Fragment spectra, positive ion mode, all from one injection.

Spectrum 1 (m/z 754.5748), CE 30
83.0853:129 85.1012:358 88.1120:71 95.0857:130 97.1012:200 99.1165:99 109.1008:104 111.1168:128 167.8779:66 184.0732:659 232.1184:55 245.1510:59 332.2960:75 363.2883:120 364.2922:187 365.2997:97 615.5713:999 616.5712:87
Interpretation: Ion formula probably C43H81NO7P+. RT 961 s.
Annotated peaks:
  615.5713 C41H75O3+ (loss of C2H6NO4P)
  363.2883 C23H39O3+
  184.0732 C5H15NO4P+
  111.1168 C8H15+
  109.1008 C8H13+
  99.1165 C7H15+
  97.1012 C7H13+
  95.0857 C7H11+
  88.1120 C5H14N+
  85.1012 C6H13+
  83.0853 C6H11+

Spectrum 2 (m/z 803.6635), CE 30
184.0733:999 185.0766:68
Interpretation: Ion formula probably C45H92N2O7P+. The spectrum may be mixed. RT 961 s.
Annotated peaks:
  184.0733 C5H15NO4P+

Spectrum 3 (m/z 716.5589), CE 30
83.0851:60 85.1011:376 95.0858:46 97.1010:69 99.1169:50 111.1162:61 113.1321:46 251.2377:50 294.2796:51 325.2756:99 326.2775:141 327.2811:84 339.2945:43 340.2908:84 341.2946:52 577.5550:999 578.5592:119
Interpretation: Ion formula probably C40H79NO7P+. Likely class: Glycerophospholipids. RT 959 s.
Annotated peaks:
  577.5550 C38H73O3+ (loss of C2H6NO4P)
  113.1321 C8H17+
  111.1162 C8H15+
  99.1169 C7H15+
  97.1010 C7H13+
  95.0858 C7H11+
  85.1011 C6H13+
  83.0851 C6H11+

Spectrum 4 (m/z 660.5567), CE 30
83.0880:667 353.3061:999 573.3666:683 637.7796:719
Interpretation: Ion formula C41H74NO5+; adduct and structure open. A better scan would help confirm this. Much of the strong signal is not assigned to this ion. RT 960 s.

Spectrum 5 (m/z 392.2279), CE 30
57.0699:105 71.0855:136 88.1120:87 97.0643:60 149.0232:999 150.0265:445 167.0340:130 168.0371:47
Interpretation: Ion formula probably C18H34NO8+. This spectrum alone may not be enough to confirm it. The spectrum may be mixed. RT 963 s.
Annotated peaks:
  167.0340 C8H7O4+
  149.0232 C8H5O3+
  97.0643 C6H9O+
  71.0855 C5H11+
  57.0699 C4H9+

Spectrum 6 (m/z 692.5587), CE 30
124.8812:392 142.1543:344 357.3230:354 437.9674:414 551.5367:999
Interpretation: Ion formula probably C38H79NO7P+. RT 958 s.

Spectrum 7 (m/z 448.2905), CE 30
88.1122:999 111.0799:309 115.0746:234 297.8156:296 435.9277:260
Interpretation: Tentative formulas, best first: C22H42NO8+, score 0.48. By mass alone: 111.0799 C7H11O+, 88.1122 C5H14N+. RT 961 s.

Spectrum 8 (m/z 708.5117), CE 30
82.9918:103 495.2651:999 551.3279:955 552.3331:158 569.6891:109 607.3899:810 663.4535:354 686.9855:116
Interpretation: Tentative formulas, best first: C44H71NO4P+, score 0.29. Mass differences fit C2H7N to 663.4535. RT 960 s.

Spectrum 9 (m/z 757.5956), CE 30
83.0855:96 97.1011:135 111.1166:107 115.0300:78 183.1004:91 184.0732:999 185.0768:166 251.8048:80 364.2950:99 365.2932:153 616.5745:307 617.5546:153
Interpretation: Ion formula probably C43H83NO7P+. The selected precursor is its M+1 isotope peak. RT 958 s.

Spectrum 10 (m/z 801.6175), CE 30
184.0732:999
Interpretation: [M+H]+ of C45H86NO8P; a weak lead is CCCCCC=CCC=CCCCCCCCC(=O)OC(COC(=O)CCCCCCCCCCCCCCCCCCC)COP(=O)(O)OCCN(C)C or something close to it. Likely class: Glycerophospholipids. The selected precursor is its M+1 isotope peak. RT 960 s.

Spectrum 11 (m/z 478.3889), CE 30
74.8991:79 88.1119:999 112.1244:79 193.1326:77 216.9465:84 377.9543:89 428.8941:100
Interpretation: Ion formula probably C29H52NO4+. RT 959 s.
Annotated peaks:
  88.1119 C5H14N+

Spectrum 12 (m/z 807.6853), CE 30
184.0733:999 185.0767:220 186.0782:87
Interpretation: Ion formula probably C45H94N2O7P+. The selected precursor is its M+2 isotope peak. RT 960 s.

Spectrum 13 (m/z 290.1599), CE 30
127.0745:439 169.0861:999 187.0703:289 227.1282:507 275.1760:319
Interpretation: Ion formula probably C13H24NO6+. RT 963 s.
Candidates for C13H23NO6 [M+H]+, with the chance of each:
  diethyl 2-[(2S)-4-methyl-1-nitropentan-2-yl]propanedioate, CCOC(=O)C(C(=O)OCC)C(CC(C)C)C[N+](=O)[O-]: 0.18
  other: 0.82
Annotated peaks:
  227.1282 C12H19O4+ (loss of CH5NO2)
  169.0861 C9H13O3+ (loss of C4H11NO3)
  127.0745 C7H11O2+ (loss of C6H13NO4)

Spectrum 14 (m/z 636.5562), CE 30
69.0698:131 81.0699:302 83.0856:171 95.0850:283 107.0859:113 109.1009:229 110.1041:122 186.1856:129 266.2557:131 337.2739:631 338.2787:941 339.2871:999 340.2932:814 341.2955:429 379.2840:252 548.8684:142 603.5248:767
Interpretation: Ion formula C39H74NO5+; adduct and structure open. RT 958 s.

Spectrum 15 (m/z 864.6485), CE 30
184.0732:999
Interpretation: Likely formula C50H90NO8P ([M+H]+, ion C50H91NO8P+). RT 963 s.
Annotated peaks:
  184.0732 C5H15NO4P+

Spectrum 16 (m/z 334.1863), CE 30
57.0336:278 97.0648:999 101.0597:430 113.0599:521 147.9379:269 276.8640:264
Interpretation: Ion formula probably C15H28NO7+. A better scan would help confirm this. RT 961 s.
Annotated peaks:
  113.0599 C6H9O2+
  101.0597 C5H9O2+
  97.0648 C6H9O+
  57.0336 C3H5O+

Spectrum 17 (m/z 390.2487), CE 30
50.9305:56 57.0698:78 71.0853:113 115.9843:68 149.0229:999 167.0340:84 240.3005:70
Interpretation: By mass alone: 71.0853 C5H11+, 57.0698 C4H9+. The spectrum may be mixed. RT 959 s.

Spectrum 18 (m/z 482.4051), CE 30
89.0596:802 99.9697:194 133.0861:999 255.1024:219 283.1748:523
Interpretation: Likely formula C25H52O7 ([M+NH4]+, ion C25H56NO7+). A better scan would help confirm this. RT 958 s.
Candidates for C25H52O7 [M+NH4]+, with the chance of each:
  CCCCCCCCCCCCCOCCOCCOCCOCCOCCOCCO: 0.22
  CCCCCCCCCCCC(C)OCCOCCOCCOCCOCCOCCO (in silico): 0.06
  other: 0.72
Annotated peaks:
  283.1748 C12H27O7+ (loss of C13H29N)

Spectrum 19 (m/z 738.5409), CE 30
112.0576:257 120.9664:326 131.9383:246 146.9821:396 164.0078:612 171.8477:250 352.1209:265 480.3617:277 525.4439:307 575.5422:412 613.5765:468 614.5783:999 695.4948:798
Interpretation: Ion formula probably C40H78NNaO7P+. A better scan would help confirm this. RT 959 s.

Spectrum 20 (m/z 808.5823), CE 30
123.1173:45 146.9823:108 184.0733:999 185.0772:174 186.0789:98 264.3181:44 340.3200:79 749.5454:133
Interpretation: Ion formula probably C44H84NNaO8P+. The spectrum may be mixed. RT 960 s.
Annotated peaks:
  340.3200 C21H42NO2+
  146.9823 C2H5NaO4P+
  123.1173 C9H15+

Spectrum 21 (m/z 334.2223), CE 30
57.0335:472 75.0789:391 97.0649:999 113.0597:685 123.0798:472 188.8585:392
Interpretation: Ion formula probably C16H32NO6+. A better scan would help confirm this. The spectrum may be mixed. RT 960 s.
Annotated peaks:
  123.0798 C8H11O+
  113.0597 C6H9O2+
  97.0649 C6H9O+
  57.0335 C3H5O+

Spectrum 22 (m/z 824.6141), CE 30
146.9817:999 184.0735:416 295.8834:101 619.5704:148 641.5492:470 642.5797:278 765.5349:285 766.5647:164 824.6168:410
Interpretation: Likely the lipid PC 37:1 (C45H88NO8P, [M+Na]+). RT 963 s.
Annotated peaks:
  824.6168 C45H88NNaO8P+ precursor
  641.5492 C42H73O4+ (loss of C3H15NNaO4P)
  146.9817 C2H5NaO4P+

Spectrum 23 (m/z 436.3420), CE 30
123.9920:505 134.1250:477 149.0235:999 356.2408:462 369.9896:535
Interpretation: Ion formula probably C26H46NO4+. Much of the strong signal is not assigned to this ion. RT 960 s.

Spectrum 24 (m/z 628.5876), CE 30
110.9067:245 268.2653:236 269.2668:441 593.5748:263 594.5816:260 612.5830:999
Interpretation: Ion formula probably C38H78NO5+. Much of the strong signal is not assigned to this ion. RT 959 s.

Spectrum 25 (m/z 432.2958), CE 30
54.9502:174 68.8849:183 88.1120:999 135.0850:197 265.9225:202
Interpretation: Ion formula probably C22H42NO7+. A better scan would help confirm this. The spectrum may be mixed. RT 963 s.
Annotated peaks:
  88.1120 C5H14N+

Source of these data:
Organism or sample type: Caenorhabditis elegans
Instrument: Thermo Orbitrap ID-X Tribrid
Study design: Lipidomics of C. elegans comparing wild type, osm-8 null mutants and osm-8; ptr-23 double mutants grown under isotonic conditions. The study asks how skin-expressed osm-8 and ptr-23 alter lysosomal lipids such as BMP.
Time: day 1 adult
Method: positive mode lipidomics, C18
Genotype: wild type
Material: whole worms (day 1 adults)
Medium: NGM plates with OP50, 51 mM NaCl
Study: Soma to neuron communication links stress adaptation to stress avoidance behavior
